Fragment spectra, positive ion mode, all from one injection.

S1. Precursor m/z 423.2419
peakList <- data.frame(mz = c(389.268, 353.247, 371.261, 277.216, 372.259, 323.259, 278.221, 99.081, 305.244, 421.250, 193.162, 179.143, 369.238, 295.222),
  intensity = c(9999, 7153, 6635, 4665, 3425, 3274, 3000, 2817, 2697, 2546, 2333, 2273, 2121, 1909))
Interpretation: Tentative composition C20H39O7S+. A better scan would help confirm this. Much of the strong signal is not assigned to this ion. Elutes at 325 s.

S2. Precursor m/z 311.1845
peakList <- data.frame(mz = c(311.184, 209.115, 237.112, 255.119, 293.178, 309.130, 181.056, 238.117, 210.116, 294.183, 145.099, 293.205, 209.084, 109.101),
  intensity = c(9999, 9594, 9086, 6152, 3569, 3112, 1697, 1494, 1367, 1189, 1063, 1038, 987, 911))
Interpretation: Tentative composition C17H27O5+. Much of the strong signal is not assigned to this ion. Elutes at 355 s.

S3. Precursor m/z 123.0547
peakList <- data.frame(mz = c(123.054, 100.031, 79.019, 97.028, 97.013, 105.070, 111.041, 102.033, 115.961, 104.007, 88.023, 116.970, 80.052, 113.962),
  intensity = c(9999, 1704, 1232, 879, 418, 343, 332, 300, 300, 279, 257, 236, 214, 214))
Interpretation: Tentative composition C6H7N2O+. A better scan would help confirm this. Elutes at 361 s.

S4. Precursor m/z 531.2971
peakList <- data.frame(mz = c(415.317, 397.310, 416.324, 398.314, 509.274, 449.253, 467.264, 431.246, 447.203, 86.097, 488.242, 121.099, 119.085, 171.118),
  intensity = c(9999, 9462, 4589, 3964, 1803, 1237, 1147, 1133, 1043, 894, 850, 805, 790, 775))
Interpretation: Ion formula C27H47O8S+; adduct and structure open. Much of the strong signal is not assigned to this ion. Elutes at 362 s.

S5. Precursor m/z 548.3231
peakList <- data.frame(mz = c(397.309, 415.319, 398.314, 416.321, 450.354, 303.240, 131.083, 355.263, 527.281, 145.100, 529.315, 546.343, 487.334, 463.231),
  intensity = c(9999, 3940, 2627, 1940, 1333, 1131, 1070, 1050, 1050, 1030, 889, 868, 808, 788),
  assignment = c("C24H45O2S+ (loss of C3H5NO6)", "C24H47O3S+ (loss of C3H3NO5)", NA, NA, NA, NA, NA, NA, NA, "C11H13+", NA, NA, NA, "C22H39O8S+ (loss of C5H11N)"))
Interpretation: Tentative composition C27H50NO8S+. (p = 0.57). Elutes at 363 s.

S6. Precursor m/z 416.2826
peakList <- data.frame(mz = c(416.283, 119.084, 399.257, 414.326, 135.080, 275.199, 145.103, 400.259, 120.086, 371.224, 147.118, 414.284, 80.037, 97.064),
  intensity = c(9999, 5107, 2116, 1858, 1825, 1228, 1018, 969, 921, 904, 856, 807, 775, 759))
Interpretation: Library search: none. No formula scored well. Neutral losses: NH3 to 399.257, C2H7N to 371.224. Elutes at 387 s.

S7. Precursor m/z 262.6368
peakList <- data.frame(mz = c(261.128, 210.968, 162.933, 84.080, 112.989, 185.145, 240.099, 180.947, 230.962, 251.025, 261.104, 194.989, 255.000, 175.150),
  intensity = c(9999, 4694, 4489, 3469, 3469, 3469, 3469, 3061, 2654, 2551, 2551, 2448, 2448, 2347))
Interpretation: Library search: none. No formula scored well. Elutes at 402 s.

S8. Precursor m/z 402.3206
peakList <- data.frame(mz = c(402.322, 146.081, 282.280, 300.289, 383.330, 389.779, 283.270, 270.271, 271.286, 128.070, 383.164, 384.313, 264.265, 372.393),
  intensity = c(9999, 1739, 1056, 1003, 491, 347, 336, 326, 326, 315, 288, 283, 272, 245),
  assignment = c("C22H44NO5+ precursor", "C6H12NO3+", "C18H36NO+ (loss of C4H8O4)", "C18H38NO2+ (loss of C4H6O3)", NA, NA, NA, NA, NA, "C6H10NO2+", NA, "C22H42NO4+ (loss of H2O)", NA, NA))
Interpretation: Tentative composition C22H44NO5+. (p = 0.59). Elutes at 412 s.

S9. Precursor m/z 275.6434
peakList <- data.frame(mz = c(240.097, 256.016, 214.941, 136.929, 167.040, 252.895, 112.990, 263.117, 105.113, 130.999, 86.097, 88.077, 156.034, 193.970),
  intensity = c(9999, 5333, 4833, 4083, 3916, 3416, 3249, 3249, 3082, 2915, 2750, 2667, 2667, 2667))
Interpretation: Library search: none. No formula scored well. Elutes at 418 s.

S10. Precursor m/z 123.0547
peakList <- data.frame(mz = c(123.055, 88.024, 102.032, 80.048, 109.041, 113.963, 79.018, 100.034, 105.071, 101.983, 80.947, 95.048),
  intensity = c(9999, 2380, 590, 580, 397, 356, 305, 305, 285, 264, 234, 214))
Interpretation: Tentative composition C6H7N2O+. Elutes at 426 s.

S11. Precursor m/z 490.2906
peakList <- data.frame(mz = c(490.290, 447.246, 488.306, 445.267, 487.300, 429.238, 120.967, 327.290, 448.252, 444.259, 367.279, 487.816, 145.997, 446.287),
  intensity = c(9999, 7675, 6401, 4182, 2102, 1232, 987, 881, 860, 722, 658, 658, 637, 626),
  assignment = c("C22H46NNaO7P+ precursor", "C20H41NaO7P+ (loss of C2H5N)", NA, "C21H43NaO6P+ (loss of CH3NO)", NA, "C20H39NaO6P+ (loss of C2H7NO)", "C2H2O4P+", "C20H39O3+ (loss of C2H7NNaO4P)", NA, NA, "C20H40NaO4+ (loss of C2H6NO3P)", NA, "C2H6NNaO3P+", NA))
Interpretation: C22H46NNaO7P+; most likely C22H46NO7P as [M+Na]+. No structure assigned. Likely class: Glycerophospholipids. (p = 0.80). Elutes at 478 s.

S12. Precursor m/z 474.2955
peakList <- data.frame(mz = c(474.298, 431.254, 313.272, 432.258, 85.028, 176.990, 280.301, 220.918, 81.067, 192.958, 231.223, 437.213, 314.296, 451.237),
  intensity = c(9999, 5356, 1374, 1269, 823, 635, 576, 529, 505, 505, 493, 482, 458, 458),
  assignment = c(NA, "C20H41NaO6P+ (loss of C2H5N)", "C19H37O3+ (loss of C3H9NNaO3P)", NA, "C4H5O2+", NA, "C19H38N+ (loss of C3H8NaO6P)", NA, NA, NA, NA, NA, NA, NA))
Interpretation: Ion formula C22H46NNaO6P+; adduct and structure open. A better scan would help confirm this. (p = 0.93). Elutes at 493 s.

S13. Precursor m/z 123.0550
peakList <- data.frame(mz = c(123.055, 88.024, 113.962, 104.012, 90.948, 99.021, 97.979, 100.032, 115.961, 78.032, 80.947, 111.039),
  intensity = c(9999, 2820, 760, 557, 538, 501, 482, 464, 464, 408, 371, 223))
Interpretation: Tentative composition C6H7N2O+. Elutes at 495 s.

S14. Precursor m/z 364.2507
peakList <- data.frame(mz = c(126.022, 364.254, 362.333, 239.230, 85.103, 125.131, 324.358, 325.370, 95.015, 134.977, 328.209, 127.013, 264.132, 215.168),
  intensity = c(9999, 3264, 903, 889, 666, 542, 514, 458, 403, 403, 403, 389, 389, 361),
  assignment = c("C2H8NO3S+", "C18H38NO4S+ precursor", NA, NA, NA, "C9H17+", NA, NA, "C2H7O2S+", NA, NA, NA, NA, NA))
Interpretation: Likely Tau-C16:0, CCCCCCCCCCCCCCCC(=O)NCCS(=O)(=O)O or a close isomer (C18H37NO4S, [M+H]+). Likely class: Fatty Acyls. (p = 0.75). Elutes at 495 s.
Chance of each structure for C18H37NO4S [M+H]+: Tau-C16:0, CCCCCCCCCCCCCCCC(=O)NCCS(=O)(=O)O: 32%; none of these: 68%

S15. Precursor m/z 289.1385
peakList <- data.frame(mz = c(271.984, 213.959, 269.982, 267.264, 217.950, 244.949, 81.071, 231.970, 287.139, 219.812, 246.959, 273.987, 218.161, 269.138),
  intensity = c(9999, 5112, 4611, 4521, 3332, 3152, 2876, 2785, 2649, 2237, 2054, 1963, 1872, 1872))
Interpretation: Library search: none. No formula scored well. Low-mass fragments fit 81.071 C6H9+. Elutes at 506 s.

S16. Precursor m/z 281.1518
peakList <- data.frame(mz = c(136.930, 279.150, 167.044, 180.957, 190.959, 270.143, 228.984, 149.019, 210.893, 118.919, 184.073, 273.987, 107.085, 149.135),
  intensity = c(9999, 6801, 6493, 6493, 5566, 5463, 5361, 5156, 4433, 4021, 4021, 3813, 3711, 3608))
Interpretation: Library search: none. No formula scored well. Low-mass fragments fit 107.085 C8H11+. Elutes at 506 s.

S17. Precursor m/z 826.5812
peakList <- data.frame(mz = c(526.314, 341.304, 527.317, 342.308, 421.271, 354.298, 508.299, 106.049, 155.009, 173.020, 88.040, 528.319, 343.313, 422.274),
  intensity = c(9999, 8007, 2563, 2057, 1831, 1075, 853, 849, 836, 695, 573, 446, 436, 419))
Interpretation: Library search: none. No formula scored well. Low-mass fragments fit 106.049 C3H8NO3+, 88.040 C3H6NO2+. Elutes at 510 s.

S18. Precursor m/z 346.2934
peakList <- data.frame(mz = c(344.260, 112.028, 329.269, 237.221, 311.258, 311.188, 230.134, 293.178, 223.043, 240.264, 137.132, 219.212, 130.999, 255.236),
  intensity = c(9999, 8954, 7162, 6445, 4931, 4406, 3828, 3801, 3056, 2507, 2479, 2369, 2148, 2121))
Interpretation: Tentative composition C19H40NO4+. This ion alone may not settle the call. Much of the strong signal is not assigned to this ion. Elutes at 523 s.

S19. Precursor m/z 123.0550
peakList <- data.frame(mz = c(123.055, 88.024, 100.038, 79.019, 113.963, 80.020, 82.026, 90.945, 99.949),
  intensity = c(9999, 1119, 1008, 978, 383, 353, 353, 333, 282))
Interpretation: Tentative composition C6H7N2O+. A better scan would help confirm this. Elutes at 557 s.

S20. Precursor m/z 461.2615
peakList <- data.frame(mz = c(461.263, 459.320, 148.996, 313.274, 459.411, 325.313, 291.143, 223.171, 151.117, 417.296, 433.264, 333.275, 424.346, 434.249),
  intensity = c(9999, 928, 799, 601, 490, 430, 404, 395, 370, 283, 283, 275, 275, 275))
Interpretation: Ion formula C21H43NaO7P+; adduct and structure open. This ion alone may not settle the call. Elutes at 561 s.

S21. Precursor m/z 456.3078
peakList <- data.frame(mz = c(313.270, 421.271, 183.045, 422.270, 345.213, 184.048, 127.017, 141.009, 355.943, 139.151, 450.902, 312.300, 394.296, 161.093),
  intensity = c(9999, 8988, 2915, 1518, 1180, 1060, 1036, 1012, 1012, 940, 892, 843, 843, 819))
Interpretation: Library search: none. No formula scored well. Neutral losses: H2O + NH3 to 421.271. Elutes at 565 s.

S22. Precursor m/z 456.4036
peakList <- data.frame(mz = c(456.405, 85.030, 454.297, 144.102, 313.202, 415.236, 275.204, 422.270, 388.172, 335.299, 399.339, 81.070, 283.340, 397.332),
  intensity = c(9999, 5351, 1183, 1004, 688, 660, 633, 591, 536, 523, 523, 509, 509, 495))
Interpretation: Tentative composition C27H54NO4+. Elutes at 578 s.

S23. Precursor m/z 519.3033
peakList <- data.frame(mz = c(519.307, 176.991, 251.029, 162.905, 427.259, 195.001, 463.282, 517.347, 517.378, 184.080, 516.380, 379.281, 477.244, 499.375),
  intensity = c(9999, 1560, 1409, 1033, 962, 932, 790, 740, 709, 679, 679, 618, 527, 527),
  assignment = c("C24H49NaO8P+ precursor", "C3H7NaO5P+", NA, NA, NA, "C3H9NaO6P+", NA, NA, NA, NA, NA, NA, NA, NA))
Interpretation: Likely the lipid LPG O-18:1 (C24H49O8P, [M+Na]+). This ion alone may not settle the call. (p = 0.83). Elutes at 596 s.

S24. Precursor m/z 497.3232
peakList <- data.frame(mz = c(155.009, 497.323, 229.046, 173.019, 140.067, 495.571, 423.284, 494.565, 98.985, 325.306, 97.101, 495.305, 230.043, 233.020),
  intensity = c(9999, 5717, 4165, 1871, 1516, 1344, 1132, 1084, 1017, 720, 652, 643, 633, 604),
  assignment = c("C3H8O5P+", "C24H50O8P+ precursor", "C6H14O7P+", NA, NA, NA, "C21H44O6P+ (loss of C3H6O2)", NA, "H4O4P+", "C21H41O2+ (loss of C3H9O6P)", "C7H13+", NA, NA, NA))
Interpretation: Likely the lipid LPG O-18:1 (C24H49O8P, [M+H]+). (p = 0.84). Elutes at 597 s.

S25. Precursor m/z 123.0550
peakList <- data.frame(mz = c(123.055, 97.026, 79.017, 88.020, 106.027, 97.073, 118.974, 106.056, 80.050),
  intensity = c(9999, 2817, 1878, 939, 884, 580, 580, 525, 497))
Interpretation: C6H7N2O+; most likely C6H6N2O as [M+H]+. No structure assigned. Elutes at 601 s.

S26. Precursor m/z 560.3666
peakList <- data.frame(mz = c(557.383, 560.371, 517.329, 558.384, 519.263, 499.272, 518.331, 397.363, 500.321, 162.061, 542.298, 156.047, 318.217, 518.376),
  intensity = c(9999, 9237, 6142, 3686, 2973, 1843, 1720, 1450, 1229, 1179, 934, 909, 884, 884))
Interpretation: Tentative composition C27H56NNaO7P+. This ion alone may not settle the call. Elutes at 617 s.

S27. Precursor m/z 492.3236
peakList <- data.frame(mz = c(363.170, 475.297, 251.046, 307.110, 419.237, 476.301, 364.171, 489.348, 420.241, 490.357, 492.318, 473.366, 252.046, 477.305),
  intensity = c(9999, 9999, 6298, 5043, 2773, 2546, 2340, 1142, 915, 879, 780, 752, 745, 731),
  assignment = c("C20H28O4P+ (loss of C8H19N)", "C28H44O4P+ (loss of NH3)", "C12H12O4P+", "C16H20O4P+ (loss of C12H27N)", NA, NA, NA, NA, NA, NA, "C28H47NO4P+ precursor", NA, NA, NA))
Interpretation: [M+NH4]+ of C28H43O4P; best candidate, uncertain: bis(2,4-ditert-butylphenyl) hydrogen phosphate, CC(C)(C)c1ccc(OP(=O)(O)Oc2ccc(C(C)(C)C)cc2C(C)(C)C)c(C(C)(C)C)c1. Likely class: Organic phosphoric acids and derivatives. (p = 0.60). Elutes at 620 s.
Chance of each structure for C28H43O4P [M+NH4]+: bis(2,4-ditert-butylphenyl) hydrogen phosphate, CC(C)(C)c1ccc(OP(=O)(O)Oc2ccc(C(C)(C)C)cc2C(C)(C)C)c(C(C)(C)C)c1: 60%; bis(2,6-ditert-butylphenyl) hydrogen phosphate, CC(C)(C)c1cccc(C(C)(C)C)c1OP(=O)(O)Oc1c(C(C)(C)C)cccc1C(C)(C)C: 4%; bis(3,5-ditert-butylphenyl) hydrogen phosphate, CC(C)(C)c1cc(OP(=O)(O)Oc2cc(C(C)(C)C)cc(C(C)(C)C)c2)cc(C(C)(C)C)c1: 3%; none of these: 33%

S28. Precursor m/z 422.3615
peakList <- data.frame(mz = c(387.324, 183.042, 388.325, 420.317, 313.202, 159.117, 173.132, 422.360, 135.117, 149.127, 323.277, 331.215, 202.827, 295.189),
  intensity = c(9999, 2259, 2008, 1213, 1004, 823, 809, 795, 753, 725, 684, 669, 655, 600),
  assignment = c("C26H43O2+ (loss of H2O + NH3)", NA, NA, NA, NA, "C12H15+", "C13H17+", "C26H48NO3+ precursor", "C10H15+", NA, NA, NA, NA, NA))
Interpretation: Tentative composition C26H48NO3+. (p = 0.83). Elutes at 621 s.
Chance of each structure for C26H44O3 [M+NH4]+: CCOC(=O)CCC(C)C1CCC2C3CCC4CC(O)CCC4(C)C3CCC12C: 20%; CC(C)CCCC(C)C1CCC2C3CCC(=O)C(C)(CCC(=O)O)C3CCC12C: 9%; COC(=O)CCC(C)C1CCC2C3CCC4CC(CO)CCC4(C)C3CCC12C: 7%; CCC1(O)CCC2C(CCC3C2CCC2(C)C(C(C)CCC(=O)OC)CCC32)C1: 6%; CCOC1CCC2(C)C(CCC3C2CCC2(C)C(C(C)CCC(=O)O)CCC32)C1: 3%; none of these: 55%

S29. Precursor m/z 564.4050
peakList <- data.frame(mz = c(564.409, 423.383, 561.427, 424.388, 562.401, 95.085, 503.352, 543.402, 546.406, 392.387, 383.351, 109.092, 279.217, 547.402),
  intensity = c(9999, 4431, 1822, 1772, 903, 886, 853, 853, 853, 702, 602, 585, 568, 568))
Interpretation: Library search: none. No formula scored well. Neutral losses: C2H8NO4P to 423.383. Elutes at 623 s.

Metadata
Sample origin: Mus musculus
Acquired on: maXis
Study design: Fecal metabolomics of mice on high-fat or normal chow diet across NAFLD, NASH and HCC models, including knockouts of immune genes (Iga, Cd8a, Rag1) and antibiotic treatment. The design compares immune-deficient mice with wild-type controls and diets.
Strain: C57Bl/6
Extract: ethanol-water (9:1)
Genotype: wild type
Treatment: high-fat diet
Health: NASH, obesity
Time: 6 months
Antibiotics: none
Method: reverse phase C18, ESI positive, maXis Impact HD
Material: feces
Dataset: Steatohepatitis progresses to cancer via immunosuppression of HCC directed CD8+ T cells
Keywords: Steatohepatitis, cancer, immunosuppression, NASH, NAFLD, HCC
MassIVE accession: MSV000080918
